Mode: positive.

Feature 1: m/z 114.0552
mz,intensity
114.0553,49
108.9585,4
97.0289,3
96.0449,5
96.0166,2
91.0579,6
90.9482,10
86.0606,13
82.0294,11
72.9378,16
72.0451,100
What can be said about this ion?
C5H8NO2+; most likely C5H7NO2 as [M+H]+. No structure assigned. Confidence 0.86. tR 231 s.
Peaks:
114.0553: C5H8NO2+ precursor
96.0449: C5H6NO+ loss of H2O
86.0606: C4H8NO+ loss of CO
82.0294: C4H4NO+ loss of CH4O
72.0451: C3H6NO+ loss of C2H2O

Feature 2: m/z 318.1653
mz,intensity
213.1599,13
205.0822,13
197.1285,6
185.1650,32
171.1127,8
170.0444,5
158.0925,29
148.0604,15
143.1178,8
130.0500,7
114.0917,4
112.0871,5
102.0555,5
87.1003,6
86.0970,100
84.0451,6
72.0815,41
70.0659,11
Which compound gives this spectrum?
[M+H]+ of C13H23N3O6; a weak lead is Leu-Gly-Glu, CC(C)CC(N)C(=O)NCC(=O)NC(CCC(=O)O)C(=O)O or something close to it. Likely class: Polypeptides. Confidence 0.50. tR 232 s.
Peaks:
213.1599: C11H21N2O2+
205.0822: C7H13N2O5+
197.1285: C10H17N2O2+
185.1650: C10H21N2O+
171.1127: C8H15N2O2+
170.0444: C7H8NO4+
158.0925: C6H12N3O2+
148.0604: C5H10NO4+
143.1178: C7H15N2O+
130.0500: C5H8NO3+
114.0917: C6H12NO+
112.0871: C5H10N3+
102.0555: C4H8NO2+
86.0970: C5H12N+
84.0451: C4H6NO+
72.0815: C4H10N+
70.0659: C4H8N+

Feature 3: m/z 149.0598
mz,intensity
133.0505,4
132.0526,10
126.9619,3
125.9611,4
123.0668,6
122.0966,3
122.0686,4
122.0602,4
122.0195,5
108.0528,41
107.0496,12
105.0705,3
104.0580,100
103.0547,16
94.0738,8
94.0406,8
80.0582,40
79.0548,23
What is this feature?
C9H9O2+; most likely C9H8O2 as [M+H]+. No structure assigned. Much of the strong signal is not assigned to this ion. tR 233 s.

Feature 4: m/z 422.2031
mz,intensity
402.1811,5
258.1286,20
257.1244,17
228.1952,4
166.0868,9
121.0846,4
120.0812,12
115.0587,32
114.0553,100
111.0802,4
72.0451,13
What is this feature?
Fragments with one fitting formula: 166.0868 C9H12NO2+, 120.0812 C8H10N+, 114.0553 C5H8NO2+. tR 238 s.

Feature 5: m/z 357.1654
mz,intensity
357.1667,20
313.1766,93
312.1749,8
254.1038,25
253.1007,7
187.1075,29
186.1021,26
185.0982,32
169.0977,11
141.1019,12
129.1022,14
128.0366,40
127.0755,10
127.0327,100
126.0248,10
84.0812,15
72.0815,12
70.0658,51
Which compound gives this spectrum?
Precursor loses CO2 to 313.1766. Fragments with one fitting formula: 169.0977 C8H13N2O2+, 129.1022 C6H13N2O+, 127.0755 C7H11O2+, 84.0812 C5H10N+. Often a marker: 84.0812 (lysine or pipecolate immonium); isomers are possible. tR 239 s.

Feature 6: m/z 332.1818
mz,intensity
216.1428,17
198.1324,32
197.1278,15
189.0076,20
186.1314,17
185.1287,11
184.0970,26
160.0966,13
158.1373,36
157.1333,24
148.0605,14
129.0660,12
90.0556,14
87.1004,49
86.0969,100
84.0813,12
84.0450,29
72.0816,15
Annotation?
Fragments with one fitting formula: 148.0605 C5H10NO4+, 129.0660 C5H9N2O2+, 86.0969 C5H12N+, 84.0813 C5H10N+. Often a marker: 86.0969 (leucine or isoleucine immonium); isomers are possible. tR 239 s.

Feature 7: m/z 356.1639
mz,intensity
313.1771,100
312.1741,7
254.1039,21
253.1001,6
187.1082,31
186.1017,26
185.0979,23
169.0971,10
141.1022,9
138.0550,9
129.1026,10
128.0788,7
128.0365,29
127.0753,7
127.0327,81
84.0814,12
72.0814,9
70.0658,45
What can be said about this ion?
Fragments with one fitting formula: 169.0971 C8H13N2O2+, 141.1022 C7H13N2O+, 138.0550 C7H8NO2+, 129.1026 C6H13N2O+, 127.0753 C7H11O2+, 84.0814 C5H10N+. tR 240 s.

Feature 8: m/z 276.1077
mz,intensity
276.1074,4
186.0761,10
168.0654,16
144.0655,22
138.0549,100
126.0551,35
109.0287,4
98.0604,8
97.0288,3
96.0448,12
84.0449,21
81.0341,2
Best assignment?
Likely N-Acetylmuramic Acid, CC(=O)NC1C(O)OC(CO)C(O)C1OC(C)C(=O)O or a close isomer (C11H19NO8, [M+H-H2O]+). Likely class: Organooxygen compounds. Confidence 0.82. tR 241 s.
Peaks:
276.1074: C11H18NO7+ precursor
186.0761: C8H12NO4+ loss of C3H6O3
168.0654: C8H10NO3+
144.0655: C6H10NO3+
138.0549: C7H8NO2+
126.0551: C6H8NO2+
98.0604: C5H8NO+
96.0448: C5H6NO+
84.0449: C4H6NO+
Candidates, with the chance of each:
44% N-Acetylmuramic Acid, CC(=O)NC1C(O)OC(CO)C(O)C1OC(C)C(=O)O as [M+H-H2O]+
13% CC(O)=NC1C2OCC(O2)C(O)C1OC(C)C(=O)O as [M+H]+
43% not listed

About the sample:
Species: Streptomyces sp. 11-1-2
Instrument: Q Exactive
Preparation in this study: Agar plate cultures extracted with ethyl acetate, dried, redissolved in methanol; Vanquish UHPLC, C18 column, water/acetonitrile with formic acid gradient, Q Exactive Orbitrap, mixed polarity mode.
Material: agar culture ethyl acetate extract
Genotype: wild type
Medium: yeast extract-malt extract-starch agar
Strain: 11-1-2
Time: 14 days
Study: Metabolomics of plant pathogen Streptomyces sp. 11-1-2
Tags: Streptomyces, Phytotoxin, Plant pathogen, metabolomics
MassIVE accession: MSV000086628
